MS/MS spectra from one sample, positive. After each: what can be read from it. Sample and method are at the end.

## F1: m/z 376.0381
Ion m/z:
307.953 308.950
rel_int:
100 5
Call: Ion formula probably C15H17Cl3N3O2+. This scan alone may not settle the call. Much of the strong signal is not assigned to this ion. It comes off at 11.1 min. Collision energy 35.

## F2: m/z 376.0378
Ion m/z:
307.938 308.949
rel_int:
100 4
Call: The ion is C15H17Cl3N3O2+. This scan alone may not settle the call. Much of the strong signal is not assigned to this ion. It comes off at 11.3 min. Collision energy 35.

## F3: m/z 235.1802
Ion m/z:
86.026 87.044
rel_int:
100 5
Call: Ion formula probably C14H23N2O+. Much of the strong signal is not assigned to this ion. It comes off at 11.1 min. Collision energy 35.

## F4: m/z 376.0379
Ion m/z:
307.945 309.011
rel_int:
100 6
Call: Ion formula probably C15H17Cl3N3O2+. This scan alone may not settle the call. Much of the strong signal is not assigned to this ion. It comes off at 11.5 min. Collision energy 35.

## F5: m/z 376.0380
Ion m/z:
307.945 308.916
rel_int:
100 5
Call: Ion formula probably C15H17Cl3N3O2+. This scan alone may not settle the call. Much of the strong signal is not assigned to this ion. It comes off at 11.2 min. Collision energy 35.

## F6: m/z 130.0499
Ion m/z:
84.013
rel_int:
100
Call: Ion formula probably C5H8NO3+. This scan alone may not settle the call. Much of the strong signal is not assigned to this ion. It comes off at 11.1 min. Collision energy 35.

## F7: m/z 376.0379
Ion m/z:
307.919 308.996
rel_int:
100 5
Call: The ion is C15H17Cl3N3O2+. This scan alone may not settle the call. Much of the strong signal is not assigned to this ion. It comes off at 11.4 min. Collision energy 35.

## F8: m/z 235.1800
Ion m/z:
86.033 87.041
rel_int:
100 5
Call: Ion formula probably C14H23N2O+. Much of the strong signal is not assigned to this ion. It comes off at 11.4 min. Collision energy 35.

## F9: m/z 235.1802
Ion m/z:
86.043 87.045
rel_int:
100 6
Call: Ion formula probably C14H23N2O+. Much of the strong signal is not assigned to this ion. It comes off at 11.3 min. Collision energy 35.

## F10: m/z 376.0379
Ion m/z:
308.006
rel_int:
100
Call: Ion formula probably C15H17Cl3N3O2+. This scan alone may not settle the call. Much of the strong signal is not assigned to this ion. It comes off at 11.2 min. Collision energy 35.

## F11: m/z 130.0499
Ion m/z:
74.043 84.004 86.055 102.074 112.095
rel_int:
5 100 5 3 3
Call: Ion formula probably C5H8NO3+. This scan alone may not settle the call. Much of the strong signal is not assigned to this ion. It comes off at 11.5 min. Collision energy 35.

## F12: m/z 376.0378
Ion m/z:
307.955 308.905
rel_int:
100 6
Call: The ion is C15H17Cl3N3O2+. This scan alone may not settle the call. Much of the strong signal is not assigned to this ion. It comes off at 11.3 min. Collision energy 35.

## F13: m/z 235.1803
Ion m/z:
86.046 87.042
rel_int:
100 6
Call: Ion formula probably C14H23N2O+. Much of the strong signal is not assigned to this ion. It comes off at 11.2 min. Collision energy 35.

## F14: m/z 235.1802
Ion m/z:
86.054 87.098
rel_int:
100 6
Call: Ion formula probably C14H23N2O+. Much of the strong signal is not assigned to this ion. It comes off at 11.0 min. Collision energy 35.

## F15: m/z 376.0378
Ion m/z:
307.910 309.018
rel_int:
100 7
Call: The ion is C15H17Cl3N3O2+. This scan alone may not settle the call. Much of the strong signal is not assigned to this ion. It comes off at 11.4 min. Collision energy 35.

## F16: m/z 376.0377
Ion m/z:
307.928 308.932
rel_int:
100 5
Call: Ion formula probably C15H17Cl3N3O2+. This scan alone may not settle the call. Much of the strong signal is not assigned to this ion. It comes off at 11.1 min. Collision energy 35.

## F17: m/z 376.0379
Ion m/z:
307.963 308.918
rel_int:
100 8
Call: Ion formula probably C15H17Cl3N3O2+. This scan alone may not settle the call. Much of the strong signal is not assigned to this ion. It comes off at 11.5 min. Collision energy 35.

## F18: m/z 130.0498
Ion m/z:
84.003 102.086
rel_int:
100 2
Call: Ion formula probably C5H8NO3+. This scan alone may not settle the call. Much of the strong signal is not assigned to this ion. It comes off at 11.1 min. Collision energy 35.

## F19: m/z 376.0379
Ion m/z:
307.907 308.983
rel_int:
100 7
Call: Ion formula probably C15H17Cl3N3O2+. This scan alone may not settle the call. Much of the strong signal is not assigned to this ion. It comes off at 11.2 min. Collision energy 35.

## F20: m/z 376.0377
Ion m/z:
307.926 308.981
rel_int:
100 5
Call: The ion is C15H17Cl3N3O2+. This scan alone may not settle the call. Much of the strong signal is not assigned to this ion. It comes off at 11.3 min. Collision energy 35.

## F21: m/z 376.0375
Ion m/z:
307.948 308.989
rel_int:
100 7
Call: The ion is C15H17Cl3N3O2+. This scan alone may not settle the call. Much of the strong signal is not assigned to this ion. It comes off at 11.4 min. Collision energy 35.

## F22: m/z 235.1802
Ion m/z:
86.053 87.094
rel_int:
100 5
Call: Ion formula probably C14H23N2O+. Much of the strong signal is not assigned to this ion. It comes off at 11.3 min. Collision energy 35.

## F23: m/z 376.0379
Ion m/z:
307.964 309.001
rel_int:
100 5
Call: Ion formula probably C15H17Cl3N3O2+. This scan alone may not settle the call. Much of the strong signal is not assigned to this ion. It comes off at 11.2 min. Collision energy 35.

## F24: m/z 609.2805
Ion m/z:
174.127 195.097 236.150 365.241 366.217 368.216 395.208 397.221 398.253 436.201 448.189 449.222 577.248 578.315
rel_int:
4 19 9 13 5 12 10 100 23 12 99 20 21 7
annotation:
[C12H16N+] [C6H15N2O5+] [C10H22NO5+] - - - - - - - [C30H26NO3+ (loss of C3H15NO6)] [C30H29N2O2+ (loss of C3H12O7)] - -
Call: [M+H]+ of C33H40N2O9; best candidate, uncertain: Reserpine, COC(=O)C1C2CC3c4[nH]c5cc(OC)ccc5c4CCN3CC2CC(OC(=O)c2cc(OC)c(OC)c(OC)c2)C1OC. It comes off at 11.2 min. Collision energy 35.
Ranked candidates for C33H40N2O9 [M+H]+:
- Reserpine, COC(=O)C1C2CC3c4[nH]c5cc(OC)ccc5c4CCN3CC2CC(OC(=O)c2cc(OC)c(OC)c(OC)c2)C1OC (0.56)
- not listed (0.44)

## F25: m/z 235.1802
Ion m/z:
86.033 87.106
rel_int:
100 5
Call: Ion formula probably C14H23N2O+. Much of the strong signal is not assigned to this ion. It comes off at 11.5 min. Collision energy 35.

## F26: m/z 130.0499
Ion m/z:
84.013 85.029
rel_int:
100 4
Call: Ion formula probably C5H8NO3+. Much of the strong signal is not assigned to this ion. It comes off at 11.1 min. Collision energy 35.

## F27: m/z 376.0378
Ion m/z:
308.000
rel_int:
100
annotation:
[C12H13Cl3NO2+ (loss of C3H4N2)]
Call: [M+H]+ of C15H16Cl3N3O2, probably Prochloraz, CCCN(CCOc1c(Cl)cc(Cl)cc1Cl)C(=O)n1ccnc1. This scan alone may not settle the call. It comes off at 11.1 min. Collision energy 35.
Ranked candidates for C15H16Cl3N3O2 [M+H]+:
- Prochloraz, CCCN(CCOc1c(Cl)cc(Cl)cc1Cl)C(=O)n1ccnc1 (0.80)
- not listed (0.20)

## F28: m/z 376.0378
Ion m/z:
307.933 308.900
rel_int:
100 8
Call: Ion formula probably C15H17Cl3N3O2+. This scan alone may not settle the call. Much of the strong signal is not assigned to this ion. It comes off at 11.1 min. Collision energy 35.

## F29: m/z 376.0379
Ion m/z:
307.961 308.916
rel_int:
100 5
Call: Ion formula probably C15H17Cl3N3O2+. This scan alone may not settle the call. Much of the strong signal is not assigned to this ion. It comes off at 11.4 min. Collision energy 35.

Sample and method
Study organism: Cucurbita maxima
Instrument: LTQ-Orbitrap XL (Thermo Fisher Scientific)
Sample: tissue: fruit; treatment: boiled; organism: Cucurbita maxima
Project: LC-MS analysis of boiled squash
